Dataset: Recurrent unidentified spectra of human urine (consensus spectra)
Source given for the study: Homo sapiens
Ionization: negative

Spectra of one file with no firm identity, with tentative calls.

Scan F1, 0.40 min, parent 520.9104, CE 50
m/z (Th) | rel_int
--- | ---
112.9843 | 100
Likely inorganic or metal-containing ion. This scan alone may not settle the call.

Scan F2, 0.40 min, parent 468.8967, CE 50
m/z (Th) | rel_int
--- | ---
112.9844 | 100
Likely inorganic or metal-containing ion. This scan alone may not settle the call.

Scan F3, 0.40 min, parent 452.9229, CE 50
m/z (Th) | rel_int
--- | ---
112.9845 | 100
Likely inorganic or metal-containing ion. This scan alone may not settle the call.

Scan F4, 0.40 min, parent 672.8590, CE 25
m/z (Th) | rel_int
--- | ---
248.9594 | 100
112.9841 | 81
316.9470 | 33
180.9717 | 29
Likely inorganic or metal-containing ion.

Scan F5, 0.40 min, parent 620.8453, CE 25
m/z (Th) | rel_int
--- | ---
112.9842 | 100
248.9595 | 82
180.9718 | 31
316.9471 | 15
Likely inorganic or metal-containing ion.

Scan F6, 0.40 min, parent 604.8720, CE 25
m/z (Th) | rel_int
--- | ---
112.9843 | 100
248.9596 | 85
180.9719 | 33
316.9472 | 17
Likely inorganic or metal-containing ion.

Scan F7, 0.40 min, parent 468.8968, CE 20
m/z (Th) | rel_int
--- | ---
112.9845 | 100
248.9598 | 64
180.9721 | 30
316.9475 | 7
Reads as salt cluster ion (C7H3O10F6Na3K-).

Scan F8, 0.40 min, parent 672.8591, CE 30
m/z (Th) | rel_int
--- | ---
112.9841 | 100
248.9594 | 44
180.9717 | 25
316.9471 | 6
Likely inorganic or metal-containing ion.
